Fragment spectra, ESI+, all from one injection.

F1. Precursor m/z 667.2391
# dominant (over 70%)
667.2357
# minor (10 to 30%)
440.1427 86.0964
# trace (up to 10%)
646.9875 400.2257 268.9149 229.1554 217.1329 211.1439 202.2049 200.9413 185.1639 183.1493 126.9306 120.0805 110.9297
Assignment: Fragments with one fitting formula: 120.0805 C8H10N+, 86.0964 C5H12N+. tR 212 s.

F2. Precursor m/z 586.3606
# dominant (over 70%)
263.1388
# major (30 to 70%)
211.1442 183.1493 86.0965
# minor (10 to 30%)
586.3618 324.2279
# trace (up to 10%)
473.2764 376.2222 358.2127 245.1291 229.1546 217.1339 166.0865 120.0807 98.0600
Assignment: [M+H]+ of C31H47N5O6; a weak lead is CC(C)CC(N)C(=O)N1CCCC1C(=O)NC(CC(C)C)C(=O)N1CCCC1C(=O)NC(Cc1ccccc1)C(=O)O or something close to it. tR 194 s.
Possible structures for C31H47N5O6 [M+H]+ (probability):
- CC(C)CC(N)C(=O)N1CCCC1C(=O)NC(CC(C)C)C(=O)N1CCCC1C(=O)NC(Cc1ccccc1)C(=O)O 34%
- none of these 66%
Peak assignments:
- 586.3618 = C31H48N5O6+ (precursor)
- 376.2222 = C20H30N3O4+
- 324.2279 = C17H30N3O3+
- 263.1388 = C14H19N2O3+
- 245.1291 = C14H17N2O2+
- 229.1546 = C11H21N2O3+
- 211.1442 = C11H19N2O2+
- 183.1493 = C10H19N2O+
- 98.0600 = C5H8NO+
- 86.0965 = C5H12N+

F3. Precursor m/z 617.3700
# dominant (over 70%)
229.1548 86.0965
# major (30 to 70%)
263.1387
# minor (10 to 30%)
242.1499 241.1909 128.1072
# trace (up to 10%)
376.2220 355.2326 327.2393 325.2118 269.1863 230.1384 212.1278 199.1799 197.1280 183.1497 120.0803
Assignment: Best ion formula, uncertain: C31H49N6O7+. This scan alone may not settle the call. tR 195 s.
Peak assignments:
- 376.2220 = C20H30N3O4+
- 327.2393 = C16H31N4O3+
- 269.1863 = C14H25N2O3+
- 263.1387 = C14H19N2O3+
- 242.1499 = C11H20N3O3+
- 241.1909 = C13H25N2O2+
- 230.1384 = C11H20NO4+
- 229.1548 = C11H21N2O3+
- 212.1278 = C11H18NO3+
- 128.1072 = C7H14NO+
- 86.0965 = C5H12N+

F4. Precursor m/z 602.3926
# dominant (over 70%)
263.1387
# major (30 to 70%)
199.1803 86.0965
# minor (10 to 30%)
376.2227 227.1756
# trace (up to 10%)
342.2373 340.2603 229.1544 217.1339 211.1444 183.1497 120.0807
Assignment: Likely formula C32H51N5O6 ([M+H]+, ion C32H52N5O6+). Class: Polypeptides. This scan alone may not settle the call. tR 207 s.
Peak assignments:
- 376.2227 = C20H30N3O4+
- 263.1387 = C14H19N2O3+
- 229.1544 = C11H21N2O3+
- 227.1756 = C12H23N2O2+
- 211.1444 = C11H19N2O2+
- 199.1803 = C11H23N2O+
- 183.1497 = C10H19N2O+
- 86.0965 = C5H12N+

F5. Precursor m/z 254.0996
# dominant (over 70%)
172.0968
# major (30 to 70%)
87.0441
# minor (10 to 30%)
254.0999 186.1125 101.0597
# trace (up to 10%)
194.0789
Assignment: Tentatively 2-[acetyl(2-acetyloxyethyl)amino]ethyl acetate, CC(=O)OCCN(CCOC(C)=O)C(C)=O (C10H17NO5, [M+Na]+). Class: Carboxylic acids and derivatives. tR 219 s.
Possible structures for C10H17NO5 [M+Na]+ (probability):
- 2-[acetyl(2-acetyloxyethyl)amino]ethyl acetate, CC(=O)OCCN(CCOC(C)=O)C(C)=O 65%
- none of these 35%
Peak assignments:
- 254.0999 = C10H17NNaO5+ (precursor)
- 194.0789 = C8H13NNaO3+ (loss of C2H4O2)
- 186.1125 = C9H16NO3+ (loss of CHNaO2)
- 172.0968 = C8H14NO3+ (loss of C2H3NaO2)
- 101.0597 = C5H9O2+
- 87.0441 = C4H7O2+

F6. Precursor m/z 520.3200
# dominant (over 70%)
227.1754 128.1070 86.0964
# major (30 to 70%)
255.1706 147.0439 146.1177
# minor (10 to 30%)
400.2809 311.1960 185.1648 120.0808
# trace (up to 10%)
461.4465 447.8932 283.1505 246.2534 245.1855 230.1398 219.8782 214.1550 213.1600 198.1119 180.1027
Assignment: Best ion formula, uncertain: C24H46N3O9+. Another ion of the same compound would help confirm this. tR 190 s.
Peak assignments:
- 400.2809 = C20H38N3O5+
- 311.1960 = C16H27N2O4+
- 283.1505 = C10H23N2O7+
- 255.1706 = C13H23N2O3+
- 246.2534 = C13H32N3O+
- 245.1855 = C12H25N2O3+
- 230.1398 = C11H20NO4+
- 227.1754 = C12H23N2O2+
- 214.1550 = C10H20N3O2+
- 213.1600 = C11H21N2O2+
- 198.1119 = C10H16NO3+
- 185.1648 = C10H21N2O+
- 180.1027 = C10H14NO2+
- 147.0439 = C9H7O2+
- 146.1177 = C7H16NO2+
- 128.1070 = C7H14NO+
- 120.0808 = C8H10N+
- 86.0964 = C5H12N+

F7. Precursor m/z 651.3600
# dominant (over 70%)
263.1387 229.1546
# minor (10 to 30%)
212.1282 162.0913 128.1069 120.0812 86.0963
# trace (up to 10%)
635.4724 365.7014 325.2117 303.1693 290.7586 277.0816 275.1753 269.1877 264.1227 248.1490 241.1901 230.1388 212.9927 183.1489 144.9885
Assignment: Fragments with one fitting formula: 120.0812 C8H10N+, 86.0963 C5H12N+. tR 210 s.

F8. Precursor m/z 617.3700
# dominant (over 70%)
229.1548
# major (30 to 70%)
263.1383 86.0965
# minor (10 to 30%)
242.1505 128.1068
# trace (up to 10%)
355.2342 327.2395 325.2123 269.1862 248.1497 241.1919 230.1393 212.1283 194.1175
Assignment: Best ion formula, uncertain: C31H49N6O7+. This scan alone may not settle the call. tR 195 s.
Peak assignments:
- 269.1862 = C14H25N2O3+
- 263.1383 = C14H19N2O3+
- 242.1505 = C11H20N3O3+
- 241.1919 = C13H25N2O2+
- 229.1548 = C11H21N2O3+
- 212.1283 = C11H18NO3+
- 128.1068 = C7H14NO+
- 86.0965 = C5H12N+

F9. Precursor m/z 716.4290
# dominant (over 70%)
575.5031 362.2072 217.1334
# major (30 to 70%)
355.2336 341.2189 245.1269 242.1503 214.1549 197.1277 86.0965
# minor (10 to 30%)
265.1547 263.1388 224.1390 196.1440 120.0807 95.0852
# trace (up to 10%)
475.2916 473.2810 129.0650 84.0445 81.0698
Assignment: Fragments with one fitting formula: 120.0807 C8H10N+, 95.0852 C7H11+, 86.0965 C5H12N+, 84.0445 C4H6NO+, 81.0698 C6H9+. tR 201 s.

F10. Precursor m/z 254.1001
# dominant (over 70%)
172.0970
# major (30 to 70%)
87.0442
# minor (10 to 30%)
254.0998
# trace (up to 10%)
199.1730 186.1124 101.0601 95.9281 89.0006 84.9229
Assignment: Tentatively 2-[acetyl(2-acetyloxyethyl)amino]ethyl acetate, CC(=O)OCCN(CCOC(C)=O)C(C)=O (C10H17NO5, [M+Na]+). Class: Carboxylic acids and derivatives. tR 212 s.
Possible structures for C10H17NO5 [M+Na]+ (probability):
- 2-[acetyl(2-acetyloxyethyl)amino]ethyl acetate, CC(=O)OCCN(CCOC(C)=O)C(C)=O 65%
- none of these 35%
Peak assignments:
- 254.0998 = C10H17NNaO5+ (precursor)
- 186.1124 = C9H16NO3+ (loss of CHNaO2)
- 172.0970 = C8H14NO3+ (loss of C2H3NaO2)
- 101.0601 = C5H9O2+
- 87.0442 = C4H7O2+

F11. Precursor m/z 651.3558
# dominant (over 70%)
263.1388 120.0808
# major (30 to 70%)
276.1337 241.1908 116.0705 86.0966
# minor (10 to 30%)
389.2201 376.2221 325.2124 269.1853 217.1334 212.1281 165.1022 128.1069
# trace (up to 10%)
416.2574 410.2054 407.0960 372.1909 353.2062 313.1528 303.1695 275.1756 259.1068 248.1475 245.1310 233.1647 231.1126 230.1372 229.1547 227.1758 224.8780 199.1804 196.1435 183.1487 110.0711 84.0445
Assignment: Fragments with one fitting formula: 120.0808 C8H10N+, 116.0705 C5H10NO2+, 86.0966 C5H12N+. tR 197 s.

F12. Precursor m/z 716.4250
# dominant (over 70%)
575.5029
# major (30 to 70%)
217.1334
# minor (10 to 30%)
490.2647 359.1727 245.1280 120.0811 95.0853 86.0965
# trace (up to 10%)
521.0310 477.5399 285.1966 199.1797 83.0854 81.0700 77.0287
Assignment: Fragments with one fitting formula: 120.0811 C8H10N+, 95.0853 C7H11+, 86.0965 C5H12N+, 83.0854 C6H11+, 81.0700 C6H9+. tR 203 s.

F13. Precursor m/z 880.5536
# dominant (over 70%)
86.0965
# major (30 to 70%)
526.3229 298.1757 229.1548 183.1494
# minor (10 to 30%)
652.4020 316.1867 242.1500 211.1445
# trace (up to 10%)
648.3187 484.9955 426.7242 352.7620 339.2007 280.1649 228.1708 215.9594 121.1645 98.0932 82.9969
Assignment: Best ion formula, uncertain: C42H74N9O11+. tR 203 s.
Peak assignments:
- 280.1649 = C14H22N3O3+
- 242.1500 = C11H20N3O3+
- 229.1548 = C11H21N2O3+
- 228.1708 = C11H22N3O2+
- 211.1445 = C11H19N2O2+
- 183.1494 = C10H19N2O+
- 86.0965 = C5H12N+
- 82.9969 = H3O5+

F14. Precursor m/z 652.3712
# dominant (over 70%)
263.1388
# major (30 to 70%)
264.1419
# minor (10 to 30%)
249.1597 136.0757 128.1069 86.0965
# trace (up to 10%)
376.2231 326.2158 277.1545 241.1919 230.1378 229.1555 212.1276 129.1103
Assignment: Likely formula C35H49N5O7 ([M+H]+, ion C35H50N5O7+). tR 205 s.
Possible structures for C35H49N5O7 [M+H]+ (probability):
- CC(C)CC(NC(=O)C(N)Cc1ccc(O)cc1)C(=O)NC(CC(C)C)C(=O)N1CCCC1C(=O)NC(Cc1ccccc1)C(=O)O (in silico) 5%
- CCC(C)C(NC(=O)C(N)Cc1ccc(O)cc1)C(=O)NC(CC(C)C)C(=O)N1CCCC1C(=O)NC(Cc1ccccc1)C(=O)O (in silico) 4%
- CCC(C)C(NC(=O)C(N)Cc1ccc(O)cc1)C(=O)NC(C(=O)N1CCCC1C(=O)NC(Cc1ccccc1)C(=O)O)C(C)CC (in silico) 3%
- none of these 88%
Peak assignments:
- 376.2231 = C20H30N3O4+
- 277.1545 = C15H21N2O3+
- 263.1388 = C14H19N2O3+
- 249.1597 = C14H21N2O2+
- 212.1276 = C11H18NO3+
- 136.0757 = C8H10NO+
- 128.1069 = C7H14NO+
- 86.0965 = C5H12N+

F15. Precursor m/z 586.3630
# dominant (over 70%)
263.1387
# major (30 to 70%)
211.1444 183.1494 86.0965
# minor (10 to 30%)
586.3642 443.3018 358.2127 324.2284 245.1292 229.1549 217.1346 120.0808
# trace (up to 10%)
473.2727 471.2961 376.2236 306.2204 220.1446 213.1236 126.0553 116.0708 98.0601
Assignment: [M+H]+ of C31H47N5O6; a weak lead is CC(C)CC(N)C(=O)N1CCCC1C(=O)NC(CC(C)C)C(=O)N1CCCC1C(=O)NC(Cc1ccccc1)C(=O)O or something close to it. tR 193 s.
Possible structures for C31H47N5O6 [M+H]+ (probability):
- CC(C)CC(N)C(=O)N1CCCC1C(=O)NC(CC(C)C)C(=O)N1CCCC1C(=O)NC(Cc1ccccc1)C(=O)O 34%
- none of these 66%
Peak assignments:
- 586.3642 = C31H48N5O6+ (precursor)
- 471.2961 = C26H39N4O4+
- 443.3018 = C25H39N4O3+
- 376.2236 = C20H30N3O4+
- 358.2127 = C20H28N3O3+
- 324.2284 = C17H30N3O3+
- 263.1387 = C14H19N2O3+
- 245.1292 = C14H17N2O2+
- 229.1549 = C11H21N2O3+
- 217.1346 = C13H17N2O+
- 211.1444 = C11H19N2O2+
- 183.1494 = C10H19N2O+
- 120.0808 = C8H10N+
- 116.0708 = C5H10NO2+
- 86.0965 = C5H12N+

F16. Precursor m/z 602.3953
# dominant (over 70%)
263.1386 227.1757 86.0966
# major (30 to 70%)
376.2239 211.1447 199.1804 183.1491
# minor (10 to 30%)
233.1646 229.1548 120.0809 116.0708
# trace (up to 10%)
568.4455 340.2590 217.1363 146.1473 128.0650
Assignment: Likely formula C32H51N5O6 ([M+H]+, ion C32H52N5O6+). This scan alone may not settle the call. tR 204 s.
Peak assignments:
- 376.2239 = C20H30N3O4+
- 340.2590 = C18H34N3O3+
- 263.1386 = C14H19N2O3+
- 233.1646 = C14H21N2O+
- 229.1548 = C11H21N2O3+
- 227.1757 = C12H23N2O2+
- 211.1447 = C11H19N2O2+
- 199.1804 = C11H23N2O+
- 183.1491 = C10H19N2O+
- 120.0809 = C8H10N+
- 116.0708 = C5H10NO2+
- 86.0966 = C5H12N+

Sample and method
Organism: Zea mays, Bacillus subtilis
MS platform: Q-Exactive
Preparation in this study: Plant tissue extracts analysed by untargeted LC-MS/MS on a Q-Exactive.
Sample metadata: time: time point T1; material: seed
Study: Corn Time Laps II
